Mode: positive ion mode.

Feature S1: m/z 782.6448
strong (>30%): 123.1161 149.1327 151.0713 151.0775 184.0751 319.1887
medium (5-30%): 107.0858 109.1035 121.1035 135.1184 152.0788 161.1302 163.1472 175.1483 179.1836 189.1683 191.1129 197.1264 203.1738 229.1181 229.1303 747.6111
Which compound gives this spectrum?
Neutral losses: H2O + NH3 to 747.6111. Fragments with one fitting formula: 149.1327 C11H17+, 123.1161 C9H15+, 107.0858 C8H11+. It comes off at 6.1 min. Collision energy 20.

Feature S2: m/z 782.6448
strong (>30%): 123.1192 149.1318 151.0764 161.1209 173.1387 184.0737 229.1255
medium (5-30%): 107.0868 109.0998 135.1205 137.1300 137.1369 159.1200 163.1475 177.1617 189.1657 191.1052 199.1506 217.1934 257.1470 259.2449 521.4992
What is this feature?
Fragments with one fitting formula: 173.1387 C7H17N4O+, 163.1475 C12H19+, 151.0764 C9H11O2+, 149.1318 C11H17+. It comes off at 6.1 min. Collision energy 20.

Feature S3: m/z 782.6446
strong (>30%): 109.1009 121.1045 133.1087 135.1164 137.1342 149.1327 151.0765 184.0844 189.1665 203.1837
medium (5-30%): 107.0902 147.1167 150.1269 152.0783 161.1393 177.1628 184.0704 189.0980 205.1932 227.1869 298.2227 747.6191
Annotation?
Fragments with one fitting formula: 161.1393 C6H17N4O+, 149.1327 C11H17+, 147.1167 C11H15+, 135.1164 C10H15+, 109.1009 C8H13+. It comes off at 6.1 min. Collision energy 20.

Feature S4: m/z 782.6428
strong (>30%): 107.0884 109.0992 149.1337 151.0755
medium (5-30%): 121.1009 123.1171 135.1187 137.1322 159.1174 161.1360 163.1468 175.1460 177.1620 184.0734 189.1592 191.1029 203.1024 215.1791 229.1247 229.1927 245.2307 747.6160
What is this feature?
Fragments with one fitting formula: 159.1174 C12H15+, 137.1322 C10H17+, 123.1171 C9H15+. It comes off at 6.2 min. Collision energy 20.

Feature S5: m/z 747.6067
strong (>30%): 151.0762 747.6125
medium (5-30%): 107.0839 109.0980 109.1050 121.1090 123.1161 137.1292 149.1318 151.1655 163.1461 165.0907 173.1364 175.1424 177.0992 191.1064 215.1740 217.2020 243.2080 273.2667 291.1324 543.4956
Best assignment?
Fragments with one fitting formula: 151.0762 C9H11O2+, 149.1318 C11H17+, 123.1161 C9H15+. It comes off at 6.1 min. Collision energy 20.

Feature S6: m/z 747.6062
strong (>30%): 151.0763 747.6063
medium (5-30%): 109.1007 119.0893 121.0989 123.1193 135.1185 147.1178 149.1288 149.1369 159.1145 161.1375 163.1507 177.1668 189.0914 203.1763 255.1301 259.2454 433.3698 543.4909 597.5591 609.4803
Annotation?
Fragments with one fitting formula: 151.0763 C9H11O2+, 147.1178 C11H15+, 109.1007 C8H13+. It comes off at 6.2 min. Collision energy 20.

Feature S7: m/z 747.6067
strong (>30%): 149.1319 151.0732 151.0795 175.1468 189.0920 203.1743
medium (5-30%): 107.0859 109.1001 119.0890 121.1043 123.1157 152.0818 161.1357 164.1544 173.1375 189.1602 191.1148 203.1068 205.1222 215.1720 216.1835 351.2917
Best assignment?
Fragments with one fitting formula: 149.1319 C11H17+, 107.0859 C8H11+. It comes off at 6.1 min. Collision energy 20.

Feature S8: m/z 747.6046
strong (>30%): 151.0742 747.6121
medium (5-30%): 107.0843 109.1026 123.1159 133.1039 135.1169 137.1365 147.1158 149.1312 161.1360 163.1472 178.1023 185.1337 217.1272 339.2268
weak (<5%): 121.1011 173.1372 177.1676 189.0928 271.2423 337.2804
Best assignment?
Fragments with one fitting formula: 135.1169 C10H15+. It comes off at 6.2 min. Collision energy 20.

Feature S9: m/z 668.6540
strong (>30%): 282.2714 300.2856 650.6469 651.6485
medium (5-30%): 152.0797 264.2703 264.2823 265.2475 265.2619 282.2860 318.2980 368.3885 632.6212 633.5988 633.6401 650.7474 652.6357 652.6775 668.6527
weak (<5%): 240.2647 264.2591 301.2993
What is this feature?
C42H86NO4+; most likely C42H85NO4 as [M+H]+. No structure assigned. Likely class: Sphingolipids. A better scan would help confirm this. It comes off at 6.1 min. Collision energy 20.
Assigned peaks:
- 668.6527 = C42H86NO4+ (precursor)
- 650.6469 = C42H84NO3+
- 368.3885 = C24H50NO+
- 264.2703 = C18H34N+

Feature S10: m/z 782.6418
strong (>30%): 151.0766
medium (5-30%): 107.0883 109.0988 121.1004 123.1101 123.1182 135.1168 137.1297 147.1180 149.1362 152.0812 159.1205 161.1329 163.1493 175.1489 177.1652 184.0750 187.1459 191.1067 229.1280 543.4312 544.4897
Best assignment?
Fragments with one fitting formula: 163.1493 C12H19+, 161.1329 C12H17+, 135.1168 C10H15+. It comes off at 6.2 min. Collision energy 20.

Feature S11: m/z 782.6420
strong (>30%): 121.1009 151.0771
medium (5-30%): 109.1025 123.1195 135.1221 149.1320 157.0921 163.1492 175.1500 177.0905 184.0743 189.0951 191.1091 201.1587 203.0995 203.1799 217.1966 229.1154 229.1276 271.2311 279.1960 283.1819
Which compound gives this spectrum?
Fragments with one fitting formula: 163.1492 C12H19+, 149.1320 C11H17+. It comes off at 6.2 min. Collision energy 20.

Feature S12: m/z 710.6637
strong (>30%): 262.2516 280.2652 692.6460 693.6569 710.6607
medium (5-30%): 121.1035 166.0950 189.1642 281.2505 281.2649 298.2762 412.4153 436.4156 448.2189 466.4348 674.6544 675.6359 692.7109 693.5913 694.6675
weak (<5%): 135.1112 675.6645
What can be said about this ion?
Best ion formula, uncertain: C44H88NO5+. A better scan would help confirm this. It comes off at 6.2 min. Collision energy 20.

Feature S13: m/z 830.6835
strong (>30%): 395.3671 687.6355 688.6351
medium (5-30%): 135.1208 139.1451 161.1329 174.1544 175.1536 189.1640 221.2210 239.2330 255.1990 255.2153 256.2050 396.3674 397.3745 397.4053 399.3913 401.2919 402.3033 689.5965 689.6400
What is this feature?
The ion is C51H92NO7+. Likely class: Steroids and steroid derivatives. A better scan would help confirm this. It comes off at 6.1 min. Collision energy 20.
Assigned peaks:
- 689.5965 = C43H79NO5+•
- 397.4053 = C26H53O2+
- 395.3671 = C29H47+
- 256.2050 = C18H26N+
- 255.1990 = C18H25N+•
- 189.1640 = C14H21+
- 161.1329 = C12H17+

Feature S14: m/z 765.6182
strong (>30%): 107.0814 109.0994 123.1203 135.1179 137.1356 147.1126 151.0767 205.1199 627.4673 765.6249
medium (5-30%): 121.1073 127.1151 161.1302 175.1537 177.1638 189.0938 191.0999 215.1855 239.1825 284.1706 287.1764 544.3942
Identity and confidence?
Fragments with one fitting formula: 147.1126 C6H15N2O2+, 135.1179 C10H15+, 107.0814 C3H11N2O2+. It comes off at 6.1 min. Collision energy 20.

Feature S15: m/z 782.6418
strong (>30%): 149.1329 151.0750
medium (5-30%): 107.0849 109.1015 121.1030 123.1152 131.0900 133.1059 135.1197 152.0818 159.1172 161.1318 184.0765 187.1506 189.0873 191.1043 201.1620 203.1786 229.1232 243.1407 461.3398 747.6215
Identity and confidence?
Fragments with one fitting formula: 161.1318 C12H17+, 159.1172 C12H15+, 149.1329 C11H17+, 109.1015 C8H13+, 107.0849 C8H11+. It comes off at 6.2 min. Collision energy 20.

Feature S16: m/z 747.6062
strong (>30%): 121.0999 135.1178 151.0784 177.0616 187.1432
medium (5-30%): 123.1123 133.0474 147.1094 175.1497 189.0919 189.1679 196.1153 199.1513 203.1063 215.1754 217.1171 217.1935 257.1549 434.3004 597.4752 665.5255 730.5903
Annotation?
Fragments with one fitting formula: 135.1178 C10H15+. It comes off at 6.2 min. Collision energy 20.

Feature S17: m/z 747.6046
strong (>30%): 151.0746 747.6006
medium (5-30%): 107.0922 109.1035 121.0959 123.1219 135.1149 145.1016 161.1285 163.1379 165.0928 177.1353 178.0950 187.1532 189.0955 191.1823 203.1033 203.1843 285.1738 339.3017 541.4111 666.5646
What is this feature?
Fragments with one fitting formula: 145.1016 C11H13+. It comes off at 6.2 min. Collision energy 20.

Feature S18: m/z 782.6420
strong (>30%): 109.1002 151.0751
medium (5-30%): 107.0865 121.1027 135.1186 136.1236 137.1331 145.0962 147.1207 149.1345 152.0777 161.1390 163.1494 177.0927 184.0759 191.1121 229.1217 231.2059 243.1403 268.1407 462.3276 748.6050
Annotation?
Fragments with one fitting formula: 161.1390 C6H17N4O+, 145.0962 C6H13N2O2+, 137.1331 C10H17+, 107.0865 C8H11+. It comes off at 6.2 min. Collision energy 20.

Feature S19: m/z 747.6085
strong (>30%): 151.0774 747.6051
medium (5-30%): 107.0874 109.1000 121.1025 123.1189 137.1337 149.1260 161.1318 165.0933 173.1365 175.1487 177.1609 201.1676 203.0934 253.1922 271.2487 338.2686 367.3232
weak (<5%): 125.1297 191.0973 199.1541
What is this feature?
Fragments with one fitting formula: 161.1318 C12H17+. It comes off at 6.1 min. Collision energy 20.

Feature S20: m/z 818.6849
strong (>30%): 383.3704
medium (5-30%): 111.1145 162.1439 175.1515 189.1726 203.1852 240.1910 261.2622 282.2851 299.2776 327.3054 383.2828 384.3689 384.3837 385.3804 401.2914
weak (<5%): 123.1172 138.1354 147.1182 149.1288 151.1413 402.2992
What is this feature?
The ion is C50H92NO7+. It comes off at 6.1 min. Collision energy 20.

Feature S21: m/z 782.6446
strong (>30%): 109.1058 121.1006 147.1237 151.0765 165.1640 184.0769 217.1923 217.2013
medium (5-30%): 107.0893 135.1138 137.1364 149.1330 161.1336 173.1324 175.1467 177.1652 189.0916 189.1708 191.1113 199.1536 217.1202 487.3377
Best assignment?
Fragments with one fitting formula: 173.1324 C13H17+, 165.1640 C12H21+, 161.1336 C12H17+, 149.1330 C11H17+, 147.1237 C5H15N4O+. It comes off at 6.1 min. Collision energy 20.

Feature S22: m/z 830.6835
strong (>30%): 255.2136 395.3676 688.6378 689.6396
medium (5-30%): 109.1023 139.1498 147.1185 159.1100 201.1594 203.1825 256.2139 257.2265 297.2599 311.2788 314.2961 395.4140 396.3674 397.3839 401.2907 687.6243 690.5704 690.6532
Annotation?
The ion is C51H92NO7+. Likely class: Steroids and steroid derivatives. A better scan would help confirm this. It comes off at 6.1 min. Collision energy 20.
Assigned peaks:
- 690.6532 = C48H84NO+
- 690.5704 = C42H76NO6+
- 688.6378 = C48H82NO+
- 687.6243 = C45H83O4+
- 401.2907 = C22H41O6+
- 397.3839 = C29H49+
- 395.3676 = C29H47+
- 257.2265 = C19H29+

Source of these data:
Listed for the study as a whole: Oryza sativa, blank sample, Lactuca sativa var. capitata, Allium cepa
MS platform: Waters Xevo G2 Q-Tof
This injection: growth med: soil (promix and vermiculite); organism: Ricinus communis; tissue: leaf, stem
Project: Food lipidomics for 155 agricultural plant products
